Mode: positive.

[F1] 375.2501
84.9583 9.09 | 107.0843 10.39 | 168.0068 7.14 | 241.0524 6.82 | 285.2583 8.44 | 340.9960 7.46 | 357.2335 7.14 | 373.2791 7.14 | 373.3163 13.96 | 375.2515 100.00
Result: Composition C21H36NaO4+; not identified further. This ion alone may not settle the call. tR 6.3 min.

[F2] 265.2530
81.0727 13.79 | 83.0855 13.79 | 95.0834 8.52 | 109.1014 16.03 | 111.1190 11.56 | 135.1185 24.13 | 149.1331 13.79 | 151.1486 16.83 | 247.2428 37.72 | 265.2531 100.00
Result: Composition C18H33O+; not identified further. tR 6.3 min.

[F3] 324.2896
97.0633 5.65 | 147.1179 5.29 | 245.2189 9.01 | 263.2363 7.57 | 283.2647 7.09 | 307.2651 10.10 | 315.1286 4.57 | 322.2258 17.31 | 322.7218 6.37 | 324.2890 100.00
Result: Tentative composition C20H38NO2+. tR 6.4 min.

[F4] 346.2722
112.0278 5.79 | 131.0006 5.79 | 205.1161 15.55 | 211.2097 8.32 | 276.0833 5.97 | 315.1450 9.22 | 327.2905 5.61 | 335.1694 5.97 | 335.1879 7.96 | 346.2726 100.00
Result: Tentative composition C22H36NO2+. A better scan would help confirm this. tR 6.4 min.

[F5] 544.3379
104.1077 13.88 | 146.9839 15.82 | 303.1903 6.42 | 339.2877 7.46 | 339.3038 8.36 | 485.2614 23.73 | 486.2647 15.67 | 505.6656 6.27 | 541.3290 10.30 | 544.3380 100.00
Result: Ion C26H52NNaO7P+, likely [M+Na]+ of C26H52NO7P; structure open. tR 6.4 min.

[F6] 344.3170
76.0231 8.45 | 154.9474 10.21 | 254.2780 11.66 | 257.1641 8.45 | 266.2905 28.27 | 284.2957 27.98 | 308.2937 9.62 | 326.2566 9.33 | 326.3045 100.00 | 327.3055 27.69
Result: Likely the lipid Cer 20:0;O2 (C20H41NO3, [M+H]+). tR 6.5 min.

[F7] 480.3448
86.0966 5.79 C5H12N+ | 104.1068 9.88 C5H14NO+ | 124.9995 10.10 C2H6O4P+ | 181.0262 3.77 C5H10O5P+ | 184.0745 11.27 | 218.8214 2.76 | 240.0995 2.76 C8H19NO5P+ | 339.2861 5.21 | 341.3054 28.69 C21H41O3+ | 480.3465 100.00 C24H51NO6P+ precursor
Result: Ion C24H51NO6P+, likely [M+H]+ of C24H50NO6P; structure open. Class: Glycerophospholipids. tR 6.5 min.

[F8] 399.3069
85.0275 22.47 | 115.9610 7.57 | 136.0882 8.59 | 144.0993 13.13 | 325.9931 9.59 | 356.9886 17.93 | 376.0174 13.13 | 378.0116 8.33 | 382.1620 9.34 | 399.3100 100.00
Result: By mass alone: 85.0275 C4H5O2+. tR 6.6 min.

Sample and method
Source: Homo sapiens
Mass spectrometer: impact
Preparation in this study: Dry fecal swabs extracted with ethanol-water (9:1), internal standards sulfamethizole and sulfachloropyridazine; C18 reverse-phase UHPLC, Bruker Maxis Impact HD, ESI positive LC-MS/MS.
Sample: material: feces; method: C18 reverse phase, ESI positive, Maxis Impact HD; extract: ethanol-water (9:1); clinical group: healthy; time: day 2
Dataset: Malawi Legume Study
Tags: Stool, metabolomics
